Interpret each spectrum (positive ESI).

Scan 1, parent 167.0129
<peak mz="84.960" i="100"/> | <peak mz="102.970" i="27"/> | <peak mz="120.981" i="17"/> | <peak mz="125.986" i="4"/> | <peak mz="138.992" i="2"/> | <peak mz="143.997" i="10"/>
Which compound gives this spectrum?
Likely inorganic or metal-containing ion. Confidence 0.80. It comes off at 8.8 min.

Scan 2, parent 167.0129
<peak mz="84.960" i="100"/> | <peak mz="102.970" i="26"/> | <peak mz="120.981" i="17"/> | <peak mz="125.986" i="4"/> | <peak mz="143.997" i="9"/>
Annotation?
Likely inorganic or metal-containing ion. Confidence 0.80. It comes off at 8.9 min.

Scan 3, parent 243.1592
<peak mz="81.070" i="18"/> C6H9+ | <peak mz="105.070" i="14"/> C8H9+ | <peak mz="119.086" i="13"/> C9H11+ | <peak mz="123.117" i="15"/> C9H15+ | <peak mz="147.117" i="82"/> C11H15+ | <peak mz="157.101" i="15"/> C12H13+ | <peak mz="165.128" i="38"/> C11H17O+ | <peak mz="175.112" i="21"/> C12H15O+ | <peak mz="193.122" i="13"/> C12H17O2+ | <peak mz="229.144" i="100"/> C12H21O4+
Which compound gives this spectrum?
Tentatively the lipid FA 12:2;O2 methyl ester (C13H22O4, [M+H]+). Confidence 0.55. It comes off at 8.9 min.

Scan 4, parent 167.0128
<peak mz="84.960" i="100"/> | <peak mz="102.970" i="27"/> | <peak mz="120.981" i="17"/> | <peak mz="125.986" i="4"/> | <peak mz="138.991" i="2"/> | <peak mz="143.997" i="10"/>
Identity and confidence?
Likely inorganic or metal-containing ion. Confidence 0.80. It comes off at 9.0 min.

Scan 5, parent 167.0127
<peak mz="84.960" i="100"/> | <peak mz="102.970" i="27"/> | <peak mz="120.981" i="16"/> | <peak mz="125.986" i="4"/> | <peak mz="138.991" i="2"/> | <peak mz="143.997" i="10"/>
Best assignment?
Likely inorganic or metal-containing ion. Confidence 0.80. It comes off at 9.1 min.

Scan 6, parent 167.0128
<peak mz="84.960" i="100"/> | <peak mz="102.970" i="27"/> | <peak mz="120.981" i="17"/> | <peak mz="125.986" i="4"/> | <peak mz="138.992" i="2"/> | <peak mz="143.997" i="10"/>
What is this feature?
Likely inorganic or metal-containing ion. Confidence 0.80. It comes off at 9.2 min.

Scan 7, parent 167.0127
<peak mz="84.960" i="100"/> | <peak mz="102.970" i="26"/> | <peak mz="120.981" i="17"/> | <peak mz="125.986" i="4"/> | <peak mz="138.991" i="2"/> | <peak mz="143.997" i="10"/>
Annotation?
Likely inorganic or metal-containing ion. Confidence 0.80. It comes off at 9.3 min.

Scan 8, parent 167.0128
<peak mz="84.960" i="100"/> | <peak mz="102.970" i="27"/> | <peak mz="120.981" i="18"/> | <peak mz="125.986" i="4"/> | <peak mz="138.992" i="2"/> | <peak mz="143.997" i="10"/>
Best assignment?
Likely inorganic or metal-containing ion. Confidence 0.80. It comes off at 9.4 min.

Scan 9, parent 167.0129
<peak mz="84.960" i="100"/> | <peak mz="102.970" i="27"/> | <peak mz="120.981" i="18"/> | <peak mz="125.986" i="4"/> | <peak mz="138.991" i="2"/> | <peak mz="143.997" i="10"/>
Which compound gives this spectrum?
Likely inorganic or metal-containing ion. Confidence 0.80. It comes off at 9.5 min.

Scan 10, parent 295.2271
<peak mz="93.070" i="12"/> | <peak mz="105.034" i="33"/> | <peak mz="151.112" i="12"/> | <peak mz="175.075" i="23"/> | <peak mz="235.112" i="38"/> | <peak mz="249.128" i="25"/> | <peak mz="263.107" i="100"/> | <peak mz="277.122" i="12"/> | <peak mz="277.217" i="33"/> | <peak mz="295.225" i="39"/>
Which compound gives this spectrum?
Ion C18H31O3+, likely [M+H]+ of C18H30O3; structure open. Much of the strong signal is not assigned to this ion. It comes off at 9.5 min.

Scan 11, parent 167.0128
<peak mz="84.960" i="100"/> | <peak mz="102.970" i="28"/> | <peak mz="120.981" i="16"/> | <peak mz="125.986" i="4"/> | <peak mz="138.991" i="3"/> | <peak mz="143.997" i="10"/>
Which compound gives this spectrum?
Likely inorganic or metal-containing ion. Confidence 0.80. It comes off at 9.6 min.

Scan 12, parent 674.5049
<peak mz="87.044" i="6"/> C4H7O2+ | <peak mz="99.080" i="7"/> C6H11O+ | <peak mz="101.096" i="6"/> C6H13O+ | <peak mz="101.896" i="2"/> | <peak mz="115.076" i="20"/> C6H11O2+ | <peak mz="117.091" i="100"/> C6H13O2+ | <peak mz="157.122" i="4"/> | <peak mz="175.133" i="41"/> C9H19O3+ | <peak mz="233.174" i="16"/> C12H25O4+ | <peak mz="291.217" i="4"/>
Identity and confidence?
Likely PPG (11), CC(O)COC(C)COC(C)COC(C)COC(C)COC(C)COC(C)COC(C)COC(C)COC(C)COC(C)CO (C33H68O12, [M+NH4]+). Class: Organooxygen compounds. Confidence 0.71. It comes off at 9.6 min.
Structure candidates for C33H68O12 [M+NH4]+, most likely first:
PPG (11), CC(O)COC(C)COC(C)COC(C)COC(C)COC(C)COC(C)COC(C)COC(C)COC(C)COC(C)CO (71%)
other (29%)

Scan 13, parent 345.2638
<peak mz="81.070" i="39"/> C6H9+ | <peak mz="85.101" i="66"/> C6H13+ | <peak mz="95.086" i="54"/> C7H11+ | <peak mz="113.096" i="86"/> C7H13O+ | <peak mz="121.101" i="54"/> C9H13+ | <peak mz="139.112" i="36"/> C9H15O+ | <peak mz="149.096" i="43"/> C10H13O+ | <peak mz="277.216" i="100"/> C18H29O2+ | <peak mz="295.227" i="37"/> C18H31O3+ | <peak mz="309.243" i="39"/> C19H33O3+
What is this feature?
Tentatively the lipid FA 18:1;O3 methyl ester (C19H36O5, [M+H]+). Confidence 0.52. It comes off at 9.7 min.

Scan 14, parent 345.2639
<peak mz="81.070" i="29"/> C6H9+ | <peak mz="85.101" i="26"/> C6H13+ | <peak mz="93.070" i="25"/> C7H9+ | <peak mz="95.086" i="47"/> C7H11+ | <peak mz="113.096" i="53"/> C7H13O+ | <peak mz="121.101" i="39"/> C9H13+ | <peak mz="139.112" i="32"/> C9H15O+ | <peak mz="147.117" i="26"/> C11H15+ | <peak mz="277.216" i="100"/> C18H29O2+ | <peak mz="309.242" i="53"/> C19H33O3+
Best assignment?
Tentatively the lipid FA 18:1;O3 methyl ester (C19H36O5, [M+H]+). Confidence 0.54. It comes off at 9.9 min.

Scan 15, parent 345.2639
<peak mz="81.070" i="37"/> C6H9+ | <peak mz="85.101" i="53"/> C6H13+ | <peak mz="95.086" i="62"/> C7H11+ | <peak mz="113.096" i="72"/> C7H13O+ | <peak mz="121.101" i="68"/> C9H13+ | <peak mz="139.112" i="61"/> C9H15O+ | <peak mz="147.117" i="34"/> C11H15+ | <peak mz="165.128" i="37"/> C11H17O+ | <peak mz="277.217" i="100"/> C18H29O2+ | <peak mz="309.243" i="59"/> C19H33O3+
What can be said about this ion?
Tentatively the lipid FA 18:1;O3 methyl ester (C19H36O5, [M+H]+). Confidence 0.54. It comes off at 10.1 min.

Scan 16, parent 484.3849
<peak mz="83.086" i="8"/> C6H11+ | <peak mz="85.101" i="40"/> C6H13+ | <peak mz="89.060" i="100"/> C4H9O2+ | <peak mz="117.091" i="6"/> C6H13O2+ | <peak mz="133.086" i="73"/> C6H13O3+ | <peak mz="177.112" i="22"/> C8H17O4+ | <peak mz="273.244" i="7"/> | <peak mz="283.176" i="6"/> C12H27O7+ | <peak mz="327.202" i="11"/> C14H31O8+ | <peak mz="467.360" i="19"/>
Identity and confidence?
Tentatively CCCCCCCCCCOCCOCCOCCOCCOCCOCCOCCO or a related isomer (C24H50O8, [M+NH4]+). Confidence 0.65. It comes off at 10.2 min.
Structure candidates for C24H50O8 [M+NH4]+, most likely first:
CCCCCCCCCCOCCOCCOCCOCCOCCOCCOCCO (65%)
other (35%)

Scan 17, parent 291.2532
<peak mz="85.101" i="43"/> C6H13+ | <peak mz="89.060" i="100"/> | <peak mz="121.101" i="7"/> C9H13+ | <peak mz="131.086" i="11"/> | <peak mz="133.086" i="17"/> | <peak mz="151.097" i="47"/> C6H15O4+ | <peak mz="175.112" i="17"/> | <peak mz="210.004" i="10"/> | <peak mz="212.002" i="10"/> | <peak mz="273.186" i="9"/>
Which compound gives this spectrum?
Ion C16H35O4+, likely [M+H]+ of C16H34O4; structure open. Confidence 0.90. It comes off at 10.2 min.
Structure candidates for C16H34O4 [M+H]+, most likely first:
2-[2-(2-decoxyethoxy)ethoxy]ethanol, CCCCCCCCCCOCCOCCOCCO (30%)
2-[2-[2-(8-methylnonoxy)ethoxy]ethoxy]ethanol, CC(C)CCCCCCCOCCOCCOCCO (16%)
2-[2-[2-(7-methylnonoxy)ethoxy]ethoxy]ethanol, CCC(C)CCCCCCOCCOCCOCCO (6%)
2-[2-[2-(3-methylnonoxy)ethoxy]ethoxy]ethanol, CCCCCCC(C)CCOCCOCCOCCO (6%)
other (42%)

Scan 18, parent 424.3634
<peak mz="85.101" i="24"/> C6H13+ | <peak mz="89.060" i="100"/> | <peak mz="97.101" i="6"/> C7H13+ | <peak mz="107.070" i="5"/> C4H11O3+ | <peak mz="133.086" i="57"/> | <peak mz="151.097" i="7"/> C6H15O4+ | <peak mz="177.112" i="14"/> | <peak mz="195.123" i="11"/> C8H19O5+ | <peak mz="239.149" i="31"/> C10H23O6+ | <peak mz="407.337" i="28"/> C22H47O6+
What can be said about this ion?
[M+NH4]+ of C22H46O6; probably Laureth-5, CCCCCCCCCCCCOCCOCCOCCOCCOCCO or a near isomer. Class: Organooxygen compounds. Confidence 0.82. It comes off at 10.7 min.
Structure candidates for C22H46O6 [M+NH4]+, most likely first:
Laureth-5, CCCCCCCCCCCCOCCOCCOCCOCCOCCO (82%)
other (18%)

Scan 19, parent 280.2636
<peak mz="81.070" i="94"/> C6H9+ | <peak mz="83.086" i="49"/> C6H11+ | <peak mz="95.086" i="100"/> C7H11+ | <peak mz="97.101" i="44"/> C7H13+ | <peak mz="109.101" i="67"/> C8H13+ | <peak mz="123.117" i="34"/> C9H15+ | <peak mz="133.101" i="35"/> C10H13+ | <peak mz="245.227" i="60"/> C18H29+ | <peak mz="263.237" i="59"/> C18H31O+ | <peak mz="280.263" i="47"/> C18H34NO+ (precursor)
Annotation?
Likely the lipid FA 18:2 amide (C18H33NO, [M+H]+). Confidence 0.79. It comes off at 10.7 min.

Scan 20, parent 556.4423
<peak mz="85.101" i="3"/> | <peak mz="87.044" i="4"/> C4H7O2+ | <peak mz="89.060" i="100"/> C4H9O2+ | <peak mz="107.070" i="3"/> | <peak mz="133.086" i="63"/> C6H13O3+ | <peak mz="177.112" i="20"/> C8H17O4+ | <peak mz="221.139" i="3"/> | <peak mz="283.175" i="4"/> C12H27O7+ | <peak mz="327.203" i="3"/> | <peak mz="371.228" i="23"/> C16H35O9+
What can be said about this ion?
[M+NH4]+ of C28H58O9; probably Octaethylene glycol monododecyl ether, CCCCCCCCCCCCOCCOCCOCCOCCOCCOCCOCCOCCO or a near isomer. Class: Organooxygen compounds. Confidence 0.74. It comes off at 10.8 min.
Structure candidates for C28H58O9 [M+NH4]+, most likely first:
Octaethylene glycol monododecyl ether, CCCCCCCCCCCCOCCOCCOCCOCCOCCOCCOCCOCCO (74%)
other (26%)

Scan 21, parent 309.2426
<peak mz="81.070" i="7"/> C6H9+ | <peak mz="95.086" i="8"/> C7H11+ | <peak mz="111.081" i="6"/> C7H11O+ | <peak mz="133.101" i="6"/> C10H13+ | <peak mz="151.112" i="7"/> C10H15O+ | <peak mz="249.221" i="7"/> C17H29O+ | <peak mz="259.206" i="9"/> C18H27O+ | <peak mz="277.217" i="100"/> C18H29O2+ | <peak mz="295.227" i="20"/> C18H31O3+ | <peak mz="309.242" i="12"/> C19H33O3+ (precursor)
What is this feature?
Tentatively the lipid FA 18:3;O methyl ester (C19H32O3, [M+H]+). Confidence 0.70. It comes off at 10.8 min.

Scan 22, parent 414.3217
<peak mz="85.101" i="18"/> C6H13+ | <peak mz="89.060" i="74"/> | <peak mz="93.070" i="13"/> C7H9+ | <peak mz="95.086" i="13"/> C7H11+ | <peak mz="109.101" i="12"/> C8H13+ | <peak mz="121.065" i="100"/> C8H9O+ | <peak mz="133.086" i="33"/> | <peak mz="165.091" i="58"/> C10H13O2+ | <peak mz="271.154" i="94"/> C14H23O5+ | <peak mz="396.421" i="17"/>
What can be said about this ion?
Ion C23H44NO5+, likely [M+NH4]+ of C23H40O5; structure open. Confidence 0.97. It comes off at 10.8 min.
Structure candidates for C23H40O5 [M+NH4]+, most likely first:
CCCCCCC(C)(C)c1ccc(OCCOCCOCCOCCO)cc1 (30%)
other (70%)

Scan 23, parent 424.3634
<peak mz="85.101" i="17"/> C6H13+ | <peak mz="89.060" i="100"/> | <peak mz="97.101" i="3"/> | <peak mz="107.070" i="4"/> | <peak mz="133.086" i="51"/> | <peak mz="151.097" i="4"/> C6H15O4+ | <peak mz="177.112" i="10"/> | <peak mz="239.149" i="16"/> C10H23O6+ | <peak mz="257.248" i="4"/> | <peak mz="407.337" i="21"/> C22H47O6+
Best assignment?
[M+NH4]+ of C22H46O6; probably Laureth-5, CCCCCCCCCCCCOCCOCCOCCOCCOCCO or a near isomer. Class: Organooxygen compounds. Confidence 0.82. It comes off at 10.9 min.
Structure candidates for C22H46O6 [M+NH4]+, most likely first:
Laureth-5, CCCCCCCCCCCCOCCOCCOCCOCCOCCO (82%)
other (18%)

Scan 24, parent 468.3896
<peak mz="85.101" i="18"/> C6H13+ | <peak mz="89.060" i="100"/> | <peak mz="97.101" i="4"/> C7H13+ | <peak mz="111.117" i="3"/> | <peak mz="117.091" i="3"/> | <peak mz="133.086" i="48"/> | <peak mz="177.112" i="18"/> | <peak mz="257.248" i="9"/> C16H33O2+ | <peak mz="283.175" i="14"/> C12H27O7+ | <peak mz="451.363" i="19"/> C24H51O7+
Annotation?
Ion C24H54NO7+, likely [M+NH4]+ of C24H50O7; structure open. Class: Organooxygen compounds. Confidence 0.82. It comes off at 10.9 min.
Structure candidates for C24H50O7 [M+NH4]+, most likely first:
Hexaethylene glycol monododecyl ether, CCCCCCCCCCCCOCCOCCOCCOCCOCCOCCO (38%)
CCCCCCCCCCC(C)OCCOCCOCCOCCOCCOCCO (in silico) (5%)
other (57%)

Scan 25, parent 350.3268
<peak mz="85.101" i="29"/> C6H13+ | <peak mz="89.060" i="89"/> | <peak mz="99.117" i="4"/> | <peak mz="107.070" i="5"/> C4H11O3+ | <peak mz="113.133" i="3"/> | <peak mz="133.086" i="22"/> | <peak mz="151.097" i="100"/> C6H15O4+ | <peak mz="333.302" i="14"/>
Identity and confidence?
Tentatively 2-[2-(2-tridecoxyethoxy)ethoxy]ethanol, CCCCCCCCCCCCCOCCOCCOCCO or a related isomer (C19H40O4, [M+NH4]+). Class: Organooxygen compounds. Confidence 0.57. It comes off at 11.0 min.
Structure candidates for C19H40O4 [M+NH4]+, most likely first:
2-[2-(2-tridecoxyethoxy)ethoxy]ethanol, CCCCCCCCCCCCCOCCOCCOCCO (57%)
other (43%)

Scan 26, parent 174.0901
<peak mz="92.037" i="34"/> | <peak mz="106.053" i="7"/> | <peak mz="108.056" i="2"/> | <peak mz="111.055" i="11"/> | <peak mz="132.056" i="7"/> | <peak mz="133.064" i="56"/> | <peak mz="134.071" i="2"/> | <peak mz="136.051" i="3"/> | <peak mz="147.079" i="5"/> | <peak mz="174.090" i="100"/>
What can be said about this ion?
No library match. No confident formula. Small ions: 132.056 C7H6N3+. It comes off at 11.0 min.

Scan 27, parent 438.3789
<peak mz="85.101" i="5"/> C6H13+ | <peak mz="87.092" i="2"/> | <peak mz="89.060" i="100"/> | <peak mz="107.070" i="3"/> | <peak mz="133.086" i="71"/> | <peak mz="151.097" i="7"/> C6H15O4+ | <peak mz="177.112" i="12"/> | <peak mz="195.123" i="5"/> C8H19O5+ | <peak mz="239.149" i="68"/> C10H23O6+ | <peak mz="421.352" i="2"/>
Which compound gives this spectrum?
Ion C23H52NO6+, likely [M+NH4]+ of C23H48O6; structure open. Class: Organooxygen compounds. Confidence 0.89. It comes off at 11.0 min.
Structure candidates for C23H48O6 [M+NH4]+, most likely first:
2-[2-[2-[2-(2-tridecoxyethoxy)ethoxy]ethoxy]ethoxy]ethanol, CCCCCCCCCCCCCOCCOCCOCCOCCOCCO (20%)
CCCCCCCCCCCC(C)OCCOCCOCCOCCOCCO (in silico) (11%)
other (69%)

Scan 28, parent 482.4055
<peak mz="85.076" i="4"/> | <peak mz="85.101" i="4"/> | <peak mz="89.060" i="100"/> | <peak mz="107.070" i="3"/> | <peak mz="133.086" i="67"/> | <peak mz="177.112" i="21"/> | <peak mz="195.123" i="6"/> C8H19O5+ | <peak mz="239.149" i="4"/> C10H23O6+ | <peak mz="283.176" i="55"/> C12H27O7+ | <peak mz="465.378" i="2"/>
Annotation?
Ion C25H56NO7+, likely [M+NH4]+ of C25H52O7; structure open. Confidence 0.89. It comes off at 11.1 min.
Structure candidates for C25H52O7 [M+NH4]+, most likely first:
CCCCCCCCCCCCCOCCOCCOCCOCCOCCOCCO (27%)
CCCCCCCCCCCC(C)OCCOCCOCCOCCOCCOCCO (in silico) (8%)
other (65%)

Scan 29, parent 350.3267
<peak mz="85.101" i="16"/> C6H13+ | <peak mz="89.060" i="100"/> | <peak mz="107.070" i="5"/> C4H11O3+ | <peak mz="117.091" i="4"/> C6H13O2+ | <peak mz="133.086" i="13"/> | <peak mz="151.097" i="97"/> C6H15O4+ | <peak mz="333.301" i="4"/>
Identity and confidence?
Tentatively 2-[2-(2-tridecoxyethoxy)ethoxy]ethanol, CCCCCCCCCCCCCOCCOCCOCCO or a related isomer (C19H40O4, [M+NH4]+). Class: Organooxygen compounds. Confidence 0.55. It comes off at 11.1 min.
Structure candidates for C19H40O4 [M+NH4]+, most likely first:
2-[2-(2-tridecoxyethoxy)ethoxy]ethanol, CCCCCCCCCCCCCOCCOCCOCCO (55%)
2-[2-[2-(11-methyldodecoxy)ethoxy]ethoxy]ethanol, CC(C)CCCCCCCCCCOCCOCCOCCO (7%)
other (38%)

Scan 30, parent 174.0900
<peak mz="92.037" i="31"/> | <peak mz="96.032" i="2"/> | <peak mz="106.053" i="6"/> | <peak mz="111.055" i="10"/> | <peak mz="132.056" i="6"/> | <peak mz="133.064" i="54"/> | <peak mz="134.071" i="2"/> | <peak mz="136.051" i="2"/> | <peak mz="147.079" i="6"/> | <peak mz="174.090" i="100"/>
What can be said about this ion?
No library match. No confident formula. Precursor loses HCN to 147.079. Small ions: 132.056 C7H6N3+. It comes off at 11.1 min.

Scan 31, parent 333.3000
<peak mz="83.086" i="8"/> C6H11+ | <peak mz="85.101" i="100"/> C6H13+ | <peak mz="89.060" i="21"/> | <peak mz="97.101" i="5"/> C7H13+ | <peak mz="99.117" i="5"/> C7H15+ | <peak mz="111.117" i="3"/> | <peak mz="117.091" i="25"/> C6H13O2+ | <peak mz="141.164" i="3"/> | <peak mz="151.097" i="9"/> C6H15O4+ | <peak mz="193.144" i="3"/>
Best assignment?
Tentatively 2-[2-(2-tridecoxyethoxy)ethoxy]ethanol, CCCCCCCCCCCCCOCCOCCOCCO or a related isomer (C19H40O4, [M+H]+). Confidence 0.51. It comes off at 11.1 min.
Structure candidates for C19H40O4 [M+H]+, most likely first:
1-[1-(1-decoxypropan-2-yloxy)propan-2-yloxy]propan-2-ol, CCCCCCCCCCOCC(C)OCC(C)OCC(C)O (26%)
2-[2-(2-tridecoxyethoxy)ethoxy]ethanol, CCCCCCCCCCCCCOCCOCCOCCO (11%)
CC(CO)OCC(C)OCC(C)OC(C)(C)C(C)CC(C)(C)C (3%)
other (60%)

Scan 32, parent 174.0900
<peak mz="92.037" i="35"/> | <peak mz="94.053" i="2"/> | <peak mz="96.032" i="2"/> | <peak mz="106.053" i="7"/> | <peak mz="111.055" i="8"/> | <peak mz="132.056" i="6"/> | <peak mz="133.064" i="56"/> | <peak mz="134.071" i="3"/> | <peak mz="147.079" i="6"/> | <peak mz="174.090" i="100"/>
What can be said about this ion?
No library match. No confident formula. Small ions: 132.056 C7H6N3+. It comes off at 11.2 min.

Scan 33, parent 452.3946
<peak mz="85.101" i="5"/> C6H13+ | <peak mz="87.044" i="2"/> | <peak mz="89.060" i="100"/> | <peak mz="107.070" i="4"/> C4H11O3+ | <peak mz="133.086" i="75"/> | <peak mz="149.023" i="3"/> | <peak mz="151.096" i="7"/> C6H15O4+ | <peak mz="177.112" i="11"/> | <peak mz="195.123" i="6"/> C8H19O5+ | <peak mz="239.149" i="74"/> C10H23O6+
Which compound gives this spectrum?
[M+NH4]+ of C24H50O6; probably CCCCCCCCCCCCCCOCCOCCOCCOCCOCCO or a near isomer. Class: Organooxygen compounds. Confidence 0.75. It comes off at 11.3 min.
Structure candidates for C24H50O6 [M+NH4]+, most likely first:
CCCCCCCCCCCCCCOCCOCCOCCOCCOCCO (75%)
other (25%)

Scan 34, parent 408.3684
<peak mz="85.101" i="6"/> C6H13+ | <peak mz="89.060" i="100"/> | <peak mz="107.070" i="9"/> C4H11O3+ | <peak mz="133.086" i="46"/> | <peak mz="151.097" i="8"/> C6H15O4+ | <peak mz="177.112" i="9"/> | <peak mz="195.123" i="91"/> C8H19O5+
What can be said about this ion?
Tentatively 2-[2-[2-(2-tetradecoxyethoxy)ethoxy]ethoxy]ethanol, CCCCCCCCCCCCCCOCCOCCOCCOCCO or a related isomer (C22H46O5, [M+NH4]+). Class: Organooxygen compounds. Confidence 0.65. It comes off at 11.3 min.
Structure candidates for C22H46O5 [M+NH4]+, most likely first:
2-[2-[2-(2-tetradecoxyethoxy)ethoxy]ethoxy]ethanol, CCCCCCCCCCCCCCOCCOCCOCCOCCO (65%)
other (35%)

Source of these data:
Source given for the study: environmental samples
Acquired on: Q Exactive
Sample: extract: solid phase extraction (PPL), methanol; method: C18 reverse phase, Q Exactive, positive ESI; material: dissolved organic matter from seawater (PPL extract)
Study: Lab ETNP 2017 and 2018
MassIVE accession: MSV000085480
